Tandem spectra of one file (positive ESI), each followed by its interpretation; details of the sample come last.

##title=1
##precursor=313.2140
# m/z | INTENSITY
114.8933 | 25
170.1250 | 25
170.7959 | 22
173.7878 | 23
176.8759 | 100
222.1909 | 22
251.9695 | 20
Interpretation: Ion formula C16H34KO3+; adduct and structure open. This ion alone may not settle the call. Some main peaks are unassigned, so the spectrum may be mixed. Eluted at 17.0 min. CE 35.

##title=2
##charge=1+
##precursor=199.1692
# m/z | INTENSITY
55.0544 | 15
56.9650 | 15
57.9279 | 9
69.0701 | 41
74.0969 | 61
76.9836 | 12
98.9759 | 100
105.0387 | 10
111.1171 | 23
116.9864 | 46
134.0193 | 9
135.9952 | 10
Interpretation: Ion formula probably C12H23O2+. Some main peaks are unassigned, so the spectrum may be mixed. Eluted at 17.0 min. CE 35.

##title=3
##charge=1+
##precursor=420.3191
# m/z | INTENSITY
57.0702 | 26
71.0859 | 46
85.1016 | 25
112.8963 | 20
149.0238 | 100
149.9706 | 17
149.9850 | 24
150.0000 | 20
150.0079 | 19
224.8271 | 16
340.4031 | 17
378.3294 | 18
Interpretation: [M+H]+ of C26H42O4; a weak lead is Diisononyl phthalate, CC(C)CCCCCCOC(=O)c1ccccc1C(=O)OCCCCCCC(C)C or something close to it. Class: Benzene and substituted derivatives. The selected precursor is its M+1 isotope peak. Eluted at 17.0 min. CE 35.

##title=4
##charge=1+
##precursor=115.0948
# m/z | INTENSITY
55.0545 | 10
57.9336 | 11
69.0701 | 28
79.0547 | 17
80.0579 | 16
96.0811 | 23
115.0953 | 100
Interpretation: [M+H]+ of C6H11NO; best candidate, uncertain: Caprolactam, OC1=NCCCCC1. The selected precursor is its M+1 isotope peak. The spectrum may be mixed. Eluted at 17.0 min. CE 35.

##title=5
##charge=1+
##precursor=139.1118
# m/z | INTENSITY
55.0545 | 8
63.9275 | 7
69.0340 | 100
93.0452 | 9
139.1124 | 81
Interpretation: [M+H]+ of C9H14O; a weak lead is Isophorone, CC1=CC(=O)CC(C)(C)C1 or something close to it. Eluted at 17.0 min. CE 35.
Possible structures for C9H14O [M+H]+ (probability): Isophorone, CC1=CC(=O)CC(C)(C)C1, p=0.48; Nona-2,5-dien-4-one, CC=CC(=O)C=CCCC, p=0.04; other, p=0.48
Assigned peaks: 55.0545 C4H7+ (C5H8O lost); 69.0340 C4H5O+ (C5H10 lost); 139.1124 precursor

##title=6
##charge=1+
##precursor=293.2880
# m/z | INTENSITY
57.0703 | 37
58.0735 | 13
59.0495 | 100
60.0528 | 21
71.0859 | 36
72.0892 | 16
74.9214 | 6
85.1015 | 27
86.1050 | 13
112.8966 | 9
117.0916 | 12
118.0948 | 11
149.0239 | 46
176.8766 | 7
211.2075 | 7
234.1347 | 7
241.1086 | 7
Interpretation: C16H38NO3+; most likely C16H34O3 as [M+NH4]+. No structure assigned. The selected precursor is its M+1 isotope peak. Eluted at 17.0 min. CE 35.

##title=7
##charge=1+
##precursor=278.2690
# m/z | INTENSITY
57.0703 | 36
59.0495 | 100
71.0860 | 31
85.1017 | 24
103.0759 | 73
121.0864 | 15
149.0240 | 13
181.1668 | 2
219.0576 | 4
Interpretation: [M+NH4]+ of C15H32O3; a weak lead is 1-[2-(2-methoxyethoxy)ethoxy]decane, CCCCCCCCCCOCCOCCOC or something close to it. Class: Organooxygen compounds. Eluted at 17.0 min. CE 35.
Possible structures for C15H32O3 [M+NH4]+ (probability): 1-[2-(2-methoxyethoxy)ethoxy]decane, CCCCCCCCCCOCCOCCOC, p=0.52; 2-(1-decoxypropan-2-yloxy)ethanol, CCCCCCCCCCOCC(C)OCCO, p=0.04; other, p=0.44
Assigned peaks: 57.0703 C4H9+; 59.0495 C3H7O+; 71.0860 C5H11+; 85.1017 C6H13+ (C9H23NO3 lost); 103.0759 C5H11O2+ (C10H25NO lost); 121.0864 C5H13O3+ (C10H23N lost)

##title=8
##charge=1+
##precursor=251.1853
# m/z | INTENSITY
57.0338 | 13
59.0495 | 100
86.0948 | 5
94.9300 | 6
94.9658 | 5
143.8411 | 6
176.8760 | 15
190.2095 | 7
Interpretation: C12H27O5+; most likely C12H26O5 as [M+H]+. No structure assigned. Class: Organooxygen compounds. This scan alone may not settle the call. Eluted at 17.0 min. CE 35.
Possible structures for C12H26O5 [M+H]+ (probability): Tetrapropylene glycol, CC(O)COC(C)COC(C)COC(C)CO, p=0.48; CC(O)COCC(C)OC(C)COCC(C)O, p=0.06; 1-[2-[2-(2-hydroxypropoxy)propoxy]propoxy]propan-2-ol, CC(O)COCC(C)OCC(C)OCC(C)O, p=0.05; 3-[3-[3-(3-hydroxypropoxy)propoxy]propoxy]propan-1-ol, OCCCOCCCOCCCOCCCO, p=0.03; other, p=0.38
Assigned peaks: 57.0338 C3H5O+ (C9H22O4 lost); 59.0495 C3H7O+ (C9H20O4 lost)

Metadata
Sample origin: Vibrio cholerae
Mass spectrometer: Thermo Fusion Orbitrap
Run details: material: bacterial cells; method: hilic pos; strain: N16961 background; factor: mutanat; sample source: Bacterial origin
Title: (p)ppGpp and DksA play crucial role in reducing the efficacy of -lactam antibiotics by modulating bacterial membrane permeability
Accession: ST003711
